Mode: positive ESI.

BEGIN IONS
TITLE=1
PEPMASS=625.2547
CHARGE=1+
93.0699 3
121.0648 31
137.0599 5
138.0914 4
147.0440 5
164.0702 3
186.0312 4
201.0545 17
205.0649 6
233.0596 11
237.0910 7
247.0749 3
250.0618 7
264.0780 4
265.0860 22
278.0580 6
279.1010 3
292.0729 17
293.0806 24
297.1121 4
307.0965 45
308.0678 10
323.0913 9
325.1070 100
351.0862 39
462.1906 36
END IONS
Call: Likely Grossamide or its isomer, COc1cc(C2Oc3c(OC)cc(C=CC(=O)NCCc4ccc(O)cc4)cc3C2C(=O)NCCc2ccc(O)cc2)ccc1O or a close isomer (C36H36N2O8, [M+H]+). Likely class: 2-arylbenzofuran flavonoids. (p = 0.83). Observed at 4.1 min.
Peak formulas, by exact mass: m/z 121.0648 C8H9O+; m/z 137.0599 C8H9O2+; m/z 138.0914 C8H12NO+; m/z 147.0440 C9H7O2+; m/z 201.0545 C12H9O3+; m/z 205.0649 C15H9O+; m/z 233.0596 C16H9O2+; m/z 237.0910 C16H13O2+; m/z 265.0860 C17H13O3+; m/z 292.0729 C18H12O4+•; m/z 293.0806 C18H13O4+; m/z 307.0965 C19H15O4+; m/z 308.0678 C18H12O5+•; m/z 323.0913 C19H15O5+; m/z 325.1070 C19H17O5+; m/z 351.0862 C20H15O6+; m/z 462.1906 C27H28NO6+
Ranked candidates for C36H36N2O8 [M+H]+: Grossamide or its isomer, COc1cc(C2Oc3c(OC)cc(C=CC(=O)NCCc4ccc(O)cc4)cc3C2C(=O)NCCc2ccc(O)cc2)ccc1O (0.18); COc1cc(C=C(C(=O)NCCc2ccc(O)cc2)C(=Cc2ccc(O)c(OC)c2)C(=O)NCCc2ccc(O)cc2)ccc1O (0.05); COc1cc(O)cc(C2Oc3c(OC)cc(C=CC(=O)NCCc4ccc(O)cc4)cc3C2C(=O)NCCc2ccc(O)cc2)c1 (0.03); other (0.74)

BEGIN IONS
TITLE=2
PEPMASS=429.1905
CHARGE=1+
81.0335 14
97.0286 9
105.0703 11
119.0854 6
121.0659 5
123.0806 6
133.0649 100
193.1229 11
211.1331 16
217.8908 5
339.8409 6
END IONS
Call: Best ion formula, uncertain: C24H29O7+. (p = 0.83). Observed at 4.4 min.
Peak formulas, by exact mass: m/z 81.0335 C5H5O+; m/z 97.0286 C5H5O2+; m/z 105.0703 C8H9+; m/z 119.0854 C9H11+; m/z 123.0806 C8H11O+; m/z 133.0649 C9H9O+; m/z 193.1229 C12H17O2+; m/z 211.1331 C12H19O3+

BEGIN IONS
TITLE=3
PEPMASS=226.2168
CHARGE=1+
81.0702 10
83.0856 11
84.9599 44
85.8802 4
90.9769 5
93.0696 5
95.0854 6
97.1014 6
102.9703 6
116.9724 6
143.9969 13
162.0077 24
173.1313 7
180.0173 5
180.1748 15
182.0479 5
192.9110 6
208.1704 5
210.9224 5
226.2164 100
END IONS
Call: Best ion formula, uncertain: C14H28NO+. This spectrum alone may not be enough to confirm it. Observed at 4.3 min.

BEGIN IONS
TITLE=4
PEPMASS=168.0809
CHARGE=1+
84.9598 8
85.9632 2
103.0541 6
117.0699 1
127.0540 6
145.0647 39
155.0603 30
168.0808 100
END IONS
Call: By mass alone: 127.0540 C10H7+. Observed at 4.1 min.

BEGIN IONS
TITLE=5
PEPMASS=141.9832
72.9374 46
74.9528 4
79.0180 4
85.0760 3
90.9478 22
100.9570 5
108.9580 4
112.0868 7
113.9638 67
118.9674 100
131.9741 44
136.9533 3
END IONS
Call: Likely inorganic or metal-containing ion. (p = 0.80). Observed at 4.1 min.

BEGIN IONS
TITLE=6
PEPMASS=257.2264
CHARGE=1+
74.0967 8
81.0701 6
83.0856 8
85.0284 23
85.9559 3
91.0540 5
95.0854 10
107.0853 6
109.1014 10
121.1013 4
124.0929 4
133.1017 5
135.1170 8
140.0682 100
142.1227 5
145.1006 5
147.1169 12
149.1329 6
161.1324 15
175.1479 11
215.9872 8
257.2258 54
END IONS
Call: Composition C19H29+; not identified further. This scan alone may not settle the call. Much of the strong signal is not assigned to this ion. Observed at 4.1 min.

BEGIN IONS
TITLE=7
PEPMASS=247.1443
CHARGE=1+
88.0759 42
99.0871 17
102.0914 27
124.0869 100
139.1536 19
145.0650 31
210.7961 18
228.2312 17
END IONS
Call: Best ion formula, uncertain: C14H19N2O2+. Observed at 4.1 min.

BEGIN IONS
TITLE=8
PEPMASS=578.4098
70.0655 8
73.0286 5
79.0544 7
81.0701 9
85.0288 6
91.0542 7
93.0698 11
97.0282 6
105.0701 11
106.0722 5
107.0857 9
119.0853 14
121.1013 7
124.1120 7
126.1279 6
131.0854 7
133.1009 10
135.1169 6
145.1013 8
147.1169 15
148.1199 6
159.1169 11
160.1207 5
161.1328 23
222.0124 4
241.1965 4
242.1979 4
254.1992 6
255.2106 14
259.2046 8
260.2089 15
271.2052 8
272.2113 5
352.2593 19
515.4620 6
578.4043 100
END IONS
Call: By mass alone: 161.1328 C12H17+, 159.1169 C12H15+, 147.1169 C11H15+, 145.1013 C11H13+, 135.1169 C10H15+, 133.1009 C10H13+, 131.0854 C10H11+, 126.1279 C8H16N+, 124.1120 C8H14N+, 119.0853 C9H11+, 107.0857 C8H11+, 105.0701 C8H9+, 97.0282 C5H5O2+, 93.0698 C7H9+, 91.0542 C7H7+, 85.0288 C4H5O2+, 81.0701 C6H9+, 79.0544 C6H7+, 73.0286 C3H5O2+, 70.0655 C4H8N+. Observed at 4.4 min.

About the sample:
Listed for the study as a whole: Homo sapiens, Solanum lycopersicum
Acquired on: Q Exactive
This injection: method: C18-polar chromatography, positive mode, Q Exactive; extract: 70/30 methanol/water, SPE; material: mixture of extracts; group: mixture percent fecal 1_fecal 2_tomato_serum: 0_0_75_25
Title: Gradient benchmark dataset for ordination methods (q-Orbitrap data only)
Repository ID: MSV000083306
